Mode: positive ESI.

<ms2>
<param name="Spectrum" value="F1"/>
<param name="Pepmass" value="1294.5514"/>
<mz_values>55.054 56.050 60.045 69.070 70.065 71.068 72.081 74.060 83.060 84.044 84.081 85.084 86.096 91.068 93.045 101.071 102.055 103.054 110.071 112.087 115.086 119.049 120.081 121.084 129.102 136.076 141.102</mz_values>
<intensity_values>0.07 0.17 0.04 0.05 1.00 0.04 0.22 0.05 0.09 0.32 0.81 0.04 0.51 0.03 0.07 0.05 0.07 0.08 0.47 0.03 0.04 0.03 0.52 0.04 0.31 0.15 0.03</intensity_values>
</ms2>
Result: Fragments with one fitting formula: 136.076 C8H10NO+, 129.102 C6H13N2O+, 110.071 C5H8N3+, 103.054 C8H7+, 102.055 C4H8NO2+, 93.045 C5H5N2+, 86.096 C5H12N+, 84.081 C5H10N+, 84.044 C4H6NO+, 83.060 C4H7N2+, 72.081 C4H10N+, 70.065 C4H8N+, 56.050 C3H6N+, 55.054 C4H7+. No formula scored well. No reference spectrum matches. Elutes at 293 s.

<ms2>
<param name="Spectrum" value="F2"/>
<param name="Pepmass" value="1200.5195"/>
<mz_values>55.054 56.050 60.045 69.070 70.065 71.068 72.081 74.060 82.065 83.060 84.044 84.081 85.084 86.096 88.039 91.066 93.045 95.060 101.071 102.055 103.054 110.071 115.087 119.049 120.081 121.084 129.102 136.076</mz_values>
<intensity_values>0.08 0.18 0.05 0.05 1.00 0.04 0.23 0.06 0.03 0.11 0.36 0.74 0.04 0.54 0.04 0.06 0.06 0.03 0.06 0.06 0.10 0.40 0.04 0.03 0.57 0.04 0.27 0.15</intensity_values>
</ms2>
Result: Fragments with one fitting formula: 136.076 C8H10NO+, 129.102 C6H13N2O+, 110.071 C5H8N3+, 103.054 C8H7+, 102.055 C4H8NO2+, 101.071 C4H9N2O+, 93.045 C5H5N2+, 86.096 C5H12N+, 84.081 C5H10N+, 84.044 C4H6NO+, 83.060 C4H7N2+, 74.060 C3H8NO+, 72.081 C4H10N+, 70.065 C4H8N+, 69.070 C5H9+, 56.050 C3H6N+, 55.054 C4H7+. No formula scored well. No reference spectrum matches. Elutes at 293 s.

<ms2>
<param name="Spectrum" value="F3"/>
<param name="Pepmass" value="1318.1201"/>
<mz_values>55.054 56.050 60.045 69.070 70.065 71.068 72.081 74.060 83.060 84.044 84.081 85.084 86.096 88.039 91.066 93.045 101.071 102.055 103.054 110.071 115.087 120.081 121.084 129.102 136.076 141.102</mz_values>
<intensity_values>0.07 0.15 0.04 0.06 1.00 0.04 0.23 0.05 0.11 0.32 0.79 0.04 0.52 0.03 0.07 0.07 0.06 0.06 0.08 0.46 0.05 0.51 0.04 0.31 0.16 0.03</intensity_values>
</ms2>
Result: Fragments with one fitting formula: 136.076 C8H10NO+, 129.102 C6H13N2O+, 110.071 C5H8N3+, 103.054 C8H7+, 102.055 C4H8NO2+, 101.071 C4H9N2O+, 93.045 C5H5N2+, 86.096 C5H12N+, 84.081 C5H10N+, 84.044 C4H6NO+, 83.060 C4H7N2+, 72.081 C4H10N+, 70.065 C4H8N+, 69.070 C5H9+, 56.050 C3H6N+, 55.054 C4H7+. No formula scored well. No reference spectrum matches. Elutes at 293 s.

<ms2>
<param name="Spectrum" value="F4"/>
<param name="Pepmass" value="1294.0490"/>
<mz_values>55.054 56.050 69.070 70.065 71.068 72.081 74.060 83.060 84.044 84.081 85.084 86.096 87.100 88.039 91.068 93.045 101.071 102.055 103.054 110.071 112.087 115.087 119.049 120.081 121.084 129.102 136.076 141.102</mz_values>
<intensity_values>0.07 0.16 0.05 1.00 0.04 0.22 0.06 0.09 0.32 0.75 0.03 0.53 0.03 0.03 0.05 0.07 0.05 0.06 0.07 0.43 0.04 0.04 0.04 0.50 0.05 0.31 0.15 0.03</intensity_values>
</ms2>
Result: Fragments with one fitting formula: 136.076 C8H10NO+, 129.102 C6H13N2O+, 110.071 C5H8N3+, 103.054 C8H7+, 102.055 C4H8NO2+, 93.045 C5H5N2+, 86.096 C5H12N+, 84.081 C5H10N+, 84.044 C4H6NO+, 83.060 C4H7N2+, 74.060 C3H8NO+, 72.081 C4H10N+, 70.065 C4H8N+, 69.070 C5H9+, 56.050 C3H6N+, 55.054 C4H7+. No formula scored well. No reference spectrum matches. Elutes at 293 s.

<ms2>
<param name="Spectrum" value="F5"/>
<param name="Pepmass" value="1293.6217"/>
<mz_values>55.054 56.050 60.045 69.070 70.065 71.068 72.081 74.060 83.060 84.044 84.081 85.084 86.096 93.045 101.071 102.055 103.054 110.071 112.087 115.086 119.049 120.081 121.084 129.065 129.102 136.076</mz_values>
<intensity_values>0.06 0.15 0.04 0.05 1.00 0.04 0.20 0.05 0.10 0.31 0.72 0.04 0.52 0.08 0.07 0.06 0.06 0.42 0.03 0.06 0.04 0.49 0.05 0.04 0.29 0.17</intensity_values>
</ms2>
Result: Fragments with one fitting formula: 136.076 C8H10NO+, 129.102 C6H13N2O+, 115.086 C5H11N2O+, 110.071 C5H8N3+, 103.054 C8H7+, 102.055 C4H8NO2+, 101.071 C4H9N2O+, 93.045 C5H5N2+, 86.096 C5H12N+, 84.081 C5H10N+, 84.044 C4H6NO+, 83.060 C4H7N2+, 74.060 C3H8NO+, 72.081 C4H10N+, 70.065 C4H8N+, 56.050 C3H6N+, 55.054 C4H7+. No formula scored well. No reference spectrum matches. Elutes at 293 s.

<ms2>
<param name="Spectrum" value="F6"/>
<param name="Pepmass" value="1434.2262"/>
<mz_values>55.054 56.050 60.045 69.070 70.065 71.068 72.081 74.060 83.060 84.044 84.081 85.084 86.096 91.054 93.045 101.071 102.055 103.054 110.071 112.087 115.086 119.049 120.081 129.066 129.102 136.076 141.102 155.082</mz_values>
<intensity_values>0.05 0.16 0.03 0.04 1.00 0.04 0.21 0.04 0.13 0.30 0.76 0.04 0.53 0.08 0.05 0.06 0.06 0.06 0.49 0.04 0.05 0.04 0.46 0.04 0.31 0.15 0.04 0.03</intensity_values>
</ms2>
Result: Fragments with one fitting formula: 136.076 C8H10NO+, 129.102 C6H13N2O+, 115.086 C5H11N2O+, 110.071 C5H8N3+, 103.054 C8H7+, 102.055 C4H8NO2+, 101.071 C4H9N2O+, 93.045 C5H5N2+, 91.054 C7H7+, 86.096 C5H12N+, 84.081 C5H10N+, 84.044 C4H6NO+, 83.060 C4H7N2+, 72.081 C4H10N+, 70.065 C4H8N+, 56.050 C3H6N+. No formula scored well. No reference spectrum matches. Elutes at 293 s.

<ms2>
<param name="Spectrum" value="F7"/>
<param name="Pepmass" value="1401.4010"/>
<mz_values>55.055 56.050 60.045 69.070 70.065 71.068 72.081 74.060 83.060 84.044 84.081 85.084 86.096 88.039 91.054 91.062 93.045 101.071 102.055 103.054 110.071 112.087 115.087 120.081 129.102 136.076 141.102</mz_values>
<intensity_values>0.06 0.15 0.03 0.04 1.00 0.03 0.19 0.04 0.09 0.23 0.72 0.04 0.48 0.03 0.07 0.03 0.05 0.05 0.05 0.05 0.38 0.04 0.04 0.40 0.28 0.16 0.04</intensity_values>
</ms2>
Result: Fragments with one fitting formula: 136.076 C8H10NO+, 129.102 C6H13N2O+, 110.071 C5H8N3+, 103.054 C8H7+, 102.055 C4H8NO2+, 91.054 C7H7+, 86.096 C5H12N+, 84.081 C5H10N+, 84.044 C4H6NO+, 83.060 C4H7N2+, 72.081 C4H10N+, 70.065 C4H8N+, 56.050 C3H6N+, 55.055 C4H7+. No formula scored well. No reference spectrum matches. Elutes at 294 s.

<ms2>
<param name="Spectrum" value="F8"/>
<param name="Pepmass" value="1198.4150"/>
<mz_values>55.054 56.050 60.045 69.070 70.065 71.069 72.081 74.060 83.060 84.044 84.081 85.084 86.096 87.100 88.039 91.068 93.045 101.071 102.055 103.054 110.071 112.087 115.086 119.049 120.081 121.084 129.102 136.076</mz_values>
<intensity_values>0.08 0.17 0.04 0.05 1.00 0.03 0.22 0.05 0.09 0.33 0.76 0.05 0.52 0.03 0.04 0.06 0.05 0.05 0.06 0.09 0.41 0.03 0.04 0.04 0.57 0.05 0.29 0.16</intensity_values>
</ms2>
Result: Fragments with one fitting formula: 136.076 C8H10NO+, 129.102 C6H13N2O+, 110.071 C5H8N3+, 103.054 C8H7+, 102.055 C4H8NO2+, 101.071 C4H9N2O+, 93.045 C5H5N2+, 86.096 C5H12N+, 84.081 C5H10N+, 84.044 C4H6NO+, 83.060 C4H7N2+, 74.060 C3H8NO+, 72.081 C4H10N+, 70.065 C4H8N+, 69.070 C5H9+, 56.050 C3H6N+, 55.054 C4H7+. No formula scored well. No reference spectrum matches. Elutes at 294 s.

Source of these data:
Organism: Mus musculus
Mass spectrometer: Q Exactive
Study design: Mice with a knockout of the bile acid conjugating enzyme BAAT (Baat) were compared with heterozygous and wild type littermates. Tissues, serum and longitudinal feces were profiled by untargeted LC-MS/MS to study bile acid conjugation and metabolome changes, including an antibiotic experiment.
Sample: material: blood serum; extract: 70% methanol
Data set: BAAT knockout mouse metabolome
Accession: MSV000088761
